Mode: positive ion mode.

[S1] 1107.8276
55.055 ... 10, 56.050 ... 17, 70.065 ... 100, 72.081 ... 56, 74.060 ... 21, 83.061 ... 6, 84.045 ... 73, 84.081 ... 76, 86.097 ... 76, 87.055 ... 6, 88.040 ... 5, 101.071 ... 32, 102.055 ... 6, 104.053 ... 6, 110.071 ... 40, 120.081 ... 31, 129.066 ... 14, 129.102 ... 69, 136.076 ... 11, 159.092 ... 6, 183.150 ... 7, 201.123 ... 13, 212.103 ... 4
Formula: undetermined. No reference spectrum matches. Retention 2.2 min.

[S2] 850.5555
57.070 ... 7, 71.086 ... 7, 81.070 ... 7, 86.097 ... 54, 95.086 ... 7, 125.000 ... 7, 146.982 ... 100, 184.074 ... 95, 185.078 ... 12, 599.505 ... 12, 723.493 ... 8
Formula: undetermined. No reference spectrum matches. Retention 2.5 min.

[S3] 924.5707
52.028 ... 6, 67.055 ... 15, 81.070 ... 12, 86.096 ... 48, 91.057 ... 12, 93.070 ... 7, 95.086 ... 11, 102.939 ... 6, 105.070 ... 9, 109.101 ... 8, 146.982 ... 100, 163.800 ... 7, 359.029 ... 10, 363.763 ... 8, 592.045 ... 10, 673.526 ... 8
Formula: undetermined. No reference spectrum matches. Retention 3.7 min.

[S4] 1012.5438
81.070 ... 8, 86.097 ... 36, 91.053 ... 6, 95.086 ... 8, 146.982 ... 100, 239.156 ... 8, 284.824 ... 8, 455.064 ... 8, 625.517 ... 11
Formula: undetermined. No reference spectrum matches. Retention 4.7 min.

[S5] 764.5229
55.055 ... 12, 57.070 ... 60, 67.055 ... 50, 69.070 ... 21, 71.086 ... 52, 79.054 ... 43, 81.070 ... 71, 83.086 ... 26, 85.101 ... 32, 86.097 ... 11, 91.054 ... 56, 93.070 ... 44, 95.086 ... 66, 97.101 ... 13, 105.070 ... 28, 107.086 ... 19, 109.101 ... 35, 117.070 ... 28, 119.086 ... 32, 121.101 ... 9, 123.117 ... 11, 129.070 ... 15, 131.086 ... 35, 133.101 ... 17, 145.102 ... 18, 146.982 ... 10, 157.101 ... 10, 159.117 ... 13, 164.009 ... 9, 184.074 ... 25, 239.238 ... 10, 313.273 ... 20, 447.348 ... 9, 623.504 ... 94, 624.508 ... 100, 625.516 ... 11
Ion formula C43H75NO8P+; adduct and structure open. Likely class: Glycerophospholipids. Retention 5.8 min.
Assigned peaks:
55.055 = C4H7+
57.070 = C4H9+
67.055 = C5H7+
69.070 = C5H9+
71.086 = C5H11+
79.054 = C6H7+
81.070 = C6H9+
83.086 = C6H11+
85.101 = C6H13+
86.097 = C5H12N+
91.054 = C7H7+
93.070 = C7H9+
95.086 = C7H11+
97.101 = C7H13+
105.070 = C8H9+
107.086 = C8H11+
109.101 = C8H13+
117.070 = C9H9+
119.086 = C9H11+
121.101 = C9H13+
123.117 = C9H15+
129.070 = C10H9+
131.086 = C10H11+
133.101 = C10H13+
145.102 = C11H13+
157.101 = C12H13+
159.117 = C12H15+
184.074 = C5H15NO4P+
239.238 = C16H31O+
313.273 = C19H37O3+
447.348 = C28H47O4+
623.504 = C41H67O4+ loss of C2H8NO4P

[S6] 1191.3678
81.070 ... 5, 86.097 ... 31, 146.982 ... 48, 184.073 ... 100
Formula: undetermined. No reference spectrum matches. Retention 5.8 min.

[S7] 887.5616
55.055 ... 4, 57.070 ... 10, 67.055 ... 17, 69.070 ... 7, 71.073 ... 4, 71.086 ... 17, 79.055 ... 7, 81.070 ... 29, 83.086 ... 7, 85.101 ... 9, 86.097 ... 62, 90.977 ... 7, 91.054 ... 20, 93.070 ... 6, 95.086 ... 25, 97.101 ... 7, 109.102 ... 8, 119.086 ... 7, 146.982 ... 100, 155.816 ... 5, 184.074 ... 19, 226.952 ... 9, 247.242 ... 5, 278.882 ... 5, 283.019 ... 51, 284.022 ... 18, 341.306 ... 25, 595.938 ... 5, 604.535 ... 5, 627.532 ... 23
Formula: undetermined. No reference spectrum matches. Retention 5.8 min.

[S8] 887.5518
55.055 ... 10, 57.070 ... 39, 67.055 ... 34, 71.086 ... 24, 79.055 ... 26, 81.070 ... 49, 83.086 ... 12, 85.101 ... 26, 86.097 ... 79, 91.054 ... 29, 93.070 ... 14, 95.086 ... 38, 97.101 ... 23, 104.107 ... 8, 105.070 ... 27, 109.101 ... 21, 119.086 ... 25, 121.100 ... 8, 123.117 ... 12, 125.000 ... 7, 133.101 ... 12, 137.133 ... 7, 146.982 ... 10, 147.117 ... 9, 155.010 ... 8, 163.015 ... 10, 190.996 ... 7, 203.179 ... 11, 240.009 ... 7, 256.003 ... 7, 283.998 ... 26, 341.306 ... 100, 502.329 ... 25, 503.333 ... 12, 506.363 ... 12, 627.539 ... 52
Formula: undetermined. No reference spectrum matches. Retention 6.1 min.

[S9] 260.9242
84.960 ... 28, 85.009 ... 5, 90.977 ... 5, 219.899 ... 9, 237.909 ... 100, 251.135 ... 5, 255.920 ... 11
Reads as inorganic or metal-containing ion. Retention 7.5 min.
